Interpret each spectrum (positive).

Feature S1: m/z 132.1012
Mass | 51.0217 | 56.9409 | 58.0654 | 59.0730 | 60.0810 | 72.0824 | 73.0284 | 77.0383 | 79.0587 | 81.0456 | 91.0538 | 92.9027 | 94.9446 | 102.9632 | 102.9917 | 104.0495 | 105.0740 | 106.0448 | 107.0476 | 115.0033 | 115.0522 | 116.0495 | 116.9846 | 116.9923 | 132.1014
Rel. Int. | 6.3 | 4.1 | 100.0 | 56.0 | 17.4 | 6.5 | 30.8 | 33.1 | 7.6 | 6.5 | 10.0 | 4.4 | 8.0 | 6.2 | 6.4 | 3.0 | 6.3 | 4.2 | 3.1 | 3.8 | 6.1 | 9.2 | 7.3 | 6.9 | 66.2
Composition C6H14NO2+; not identified further. This scan alone may not settle the call. It comes off at 1.3 min.
Fragment ions: 51.0217: C4H3+ (C2H11NO2 lost); 58.0654: C3H8N+ (C3H6O2 lost); 60.0810: C3H10N+ (C3H4O2 lost); 73.0284: C3H5O2+ (C3H9N lost); 132.1014: precursor
Chance of each structure: (2-hydroxy-3-oxopropyl)-trimethylazanium, C[N+](C)(C)CC(O)C=O as [M]+ (0.16); Beta-alanine betaine, C[N+](C)(C)CCC(=O)[O-] as [M+H]+ (0.07); none of these (0.77)

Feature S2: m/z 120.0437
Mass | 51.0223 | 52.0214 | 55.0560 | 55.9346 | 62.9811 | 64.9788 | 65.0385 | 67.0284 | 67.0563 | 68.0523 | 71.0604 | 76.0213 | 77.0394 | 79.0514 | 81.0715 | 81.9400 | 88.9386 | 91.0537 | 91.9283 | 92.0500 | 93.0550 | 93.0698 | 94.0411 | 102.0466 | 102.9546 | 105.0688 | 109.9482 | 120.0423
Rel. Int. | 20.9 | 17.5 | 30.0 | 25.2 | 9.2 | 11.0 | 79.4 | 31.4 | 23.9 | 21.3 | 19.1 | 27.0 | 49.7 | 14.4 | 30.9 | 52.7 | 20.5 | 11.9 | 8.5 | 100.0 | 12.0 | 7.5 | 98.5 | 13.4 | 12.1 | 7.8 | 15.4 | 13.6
Likely formula C7H5NO ([M+H]+, ion C7H6NO+). Much of the strong signal is not assigned to this ion. It comes off at 1.2 min.

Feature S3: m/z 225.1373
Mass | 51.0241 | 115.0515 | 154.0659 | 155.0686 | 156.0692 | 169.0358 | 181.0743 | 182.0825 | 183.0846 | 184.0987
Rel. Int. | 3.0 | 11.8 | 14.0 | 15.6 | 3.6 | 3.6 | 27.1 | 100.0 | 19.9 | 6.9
[M+H]+ of C15H16N2; a weak lead is 1-butyl-9H-pyrido[3,4-b]indole, CCCCc1nccc2c1[nH]c1ccccc12 or something close to it. It comes off at 1.5 min.
Fragment ions: 154.0659: C11H8N+ (C4H9N lost); 181.0743: C12H9N2+ (C3H8 lost)
Chance of each structure for C15H16N2 [M+H]+: 1-(2-methylpropyl)-9H-pyrido[3,4-b]indole, CC(C)Cc1nccc2c1[nH]c1ccccc12 (0.30); 1-butyl-9H-pyrido[3,4-b]indole, CCCCc1nccc2c1[nH]c1ccccc12 (0.16); Marinoquinoline B, CC(C)Cc1nc2ccccc2c2cc[nH]c12 (0.04); none of these (0.50)

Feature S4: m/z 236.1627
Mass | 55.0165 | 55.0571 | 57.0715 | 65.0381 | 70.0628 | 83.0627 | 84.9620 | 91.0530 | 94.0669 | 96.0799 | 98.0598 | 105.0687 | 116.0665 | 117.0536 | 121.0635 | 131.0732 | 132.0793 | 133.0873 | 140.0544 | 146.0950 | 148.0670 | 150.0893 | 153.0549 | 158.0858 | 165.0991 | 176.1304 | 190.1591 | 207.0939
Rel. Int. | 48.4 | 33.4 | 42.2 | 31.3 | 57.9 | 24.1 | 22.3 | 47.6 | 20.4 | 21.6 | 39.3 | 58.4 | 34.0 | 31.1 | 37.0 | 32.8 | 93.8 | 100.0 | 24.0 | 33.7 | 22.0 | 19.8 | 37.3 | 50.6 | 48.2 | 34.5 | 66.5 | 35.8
Best ion formula, uncertain: C14H22NO2+. It comes off at 1.3 min.
Fragment ions: 55.0165: C3H3O+; 65.0381: C5H5+; 91.0530: C7H7+; 96.0799: C6H10N+; 98.0598: C5H8NO+; 105.0687: C8H9+; 121.0635: C8H9O+; 132.0793: C9H10N+; 146.0950: C10H12N+ (C4H10O2 lost); 150.0893: C9H12NO+ (C5H10O lost); 190.1591: C13H20N+ (CH2O2 lost)
Chance of each structure for C14H21NO2 [M+H]+: CC(C)CNCC1OCc2ccccc2CO1 (0.19); CNCC(O)c1ccc(C(=O)C(C)(C)C)cc1 (0.10); none of these (0.71)

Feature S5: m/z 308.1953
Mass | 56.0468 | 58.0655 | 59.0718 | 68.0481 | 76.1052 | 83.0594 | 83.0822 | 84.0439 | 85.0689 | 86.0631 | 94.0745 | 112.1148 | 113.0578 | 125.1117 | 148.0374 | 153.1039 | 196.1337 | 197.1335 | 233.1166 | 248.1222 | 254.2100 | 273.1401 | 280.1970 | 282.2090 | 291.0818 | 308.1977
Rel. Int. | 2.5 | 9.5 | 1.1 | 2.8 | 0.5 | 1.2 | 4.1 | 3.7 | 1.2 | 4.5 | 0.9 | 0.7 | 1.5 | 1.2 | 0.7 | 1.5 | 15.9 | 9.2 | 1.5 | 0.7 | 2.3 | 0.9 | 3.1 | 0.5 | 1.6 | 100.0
Likely formula C16H25N3O3 ([M+H]+, ion C16H26N3O3+). This scan alone may not settle the call. It comes off at 1.4 min.
Fragment ions: 58.0655: C3H8N+; 68.0481: C4H6N+; 83.0594: C4H7N2+; 84.0439: C4H6NO+; 148.0374: C8H6NO2+; 196.1337: C11H18NO2+; 197.1335: C15H17+; 233.1166: C14H17O3+ (C2H9N3 lost); 308.1977: precursor

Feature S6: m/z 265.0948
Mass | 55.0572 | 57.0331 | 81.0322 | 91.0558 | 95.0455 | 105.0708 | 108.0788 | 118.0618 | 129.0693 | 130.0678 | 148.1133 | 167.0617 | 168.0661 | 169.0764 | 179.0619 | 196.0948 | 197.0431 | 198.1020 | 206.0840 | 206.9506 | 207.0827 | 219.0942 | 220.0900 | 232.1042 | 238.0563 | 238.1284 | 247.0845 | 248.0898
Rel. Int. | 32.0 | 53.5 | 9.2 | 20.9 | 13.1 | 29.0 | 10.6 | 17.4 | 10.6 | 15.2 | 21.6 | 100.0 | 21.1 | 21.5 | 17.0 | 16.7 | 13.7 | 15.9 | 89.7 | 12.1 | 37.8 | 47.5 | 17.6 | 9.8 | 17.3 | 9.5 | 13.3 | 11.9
Best ion formula, uncertain: C16H13N2O2+. It comes off at 1.3 min.

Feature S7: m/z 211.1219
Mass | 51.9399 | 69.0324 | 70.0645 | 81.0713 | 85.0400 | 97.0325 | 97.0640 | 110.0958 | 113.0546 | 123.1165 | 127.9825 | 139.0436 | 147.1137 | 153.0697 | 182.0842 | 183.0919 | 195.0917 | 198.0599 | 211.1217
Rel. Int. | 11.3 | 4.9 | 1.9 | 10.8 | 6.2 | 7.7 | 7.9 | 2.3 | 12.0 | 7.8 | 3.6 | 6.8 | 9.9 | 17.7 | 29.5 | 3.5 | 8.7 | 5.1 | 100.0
[M+H]+ of C14H14N2; a weak lead is 3-Amino-9-ethylcarbazole, CCn1c2ccccc2c2cc(N)ccc21 or something close to it. It comes off at 1.4 min.

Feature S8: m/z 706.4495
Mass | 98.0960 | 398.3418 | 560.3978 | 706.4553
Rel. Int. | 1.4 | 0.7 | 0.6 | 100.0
[M+H]+ of C39H63NO10; probably beta-Chaconine, CC1CCC2C(C)C3C(CC4C5CC=C6CC(OC7OC(CO)C(O)C(O)C7OC7OC(C)C(O)C(O)C7O)CCC6(C)C5CCC43C)N2C1 or a near isomer. Class: Steroids and steroid derivatives. It comes off at 1.4 min.
Fragment ions: 98.0960: C6H12N+; 398.3418: C27H44NO+; 560.3978: C33H54NO6+; 706.4553: precursor
Chance of each structure for C39H63NO10 [M+H]+: beta-Chaconine, CC1CCC2C(C)C3C(CC4C5CC=C6CC(OC7OC(CO)C(O)C(O)C7OC7OC(C)C(O)C(O)C7O)CCC6(C)C5CCC43C)N2C1 (0.19); CC1CCC(C(C)C2(C)CCC3C2=CCC2C3CC=C3CC(OC4OC(CO)C(O)C(O)C4OC4OC(C)C(O)C(O)C4O)CCC32C)NC1 (0.08); beta2-Chaconine, CC1CCC2C(C)C3C(CC4C5CC=C6CC(OC7OC(CO)C(OC8OC(C)C(O)C(O)C8O)C(O)C7O)CCC6(C)C5CCC43C)N2C1 (0.06); CC1CCC2C(C)C3C(CC4C5CC=C6CC(OC7OC(COC8OC(C)C(O)C(O)C8O)C(O)C(O)C7O)CCC6(C)C5CCC43C)N2C1 (in silico) (0.04); none of these (0.63)

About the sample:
Source: Antarctic bacteria
Instrument: Agilent QTOF
Preparation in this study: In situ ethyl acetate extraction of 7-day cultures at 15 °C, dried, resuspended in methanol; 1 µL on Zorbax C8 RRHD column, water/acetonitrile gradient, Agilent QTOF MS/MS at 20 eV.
Treatment: sodium nitroprusside (SNP)
Study: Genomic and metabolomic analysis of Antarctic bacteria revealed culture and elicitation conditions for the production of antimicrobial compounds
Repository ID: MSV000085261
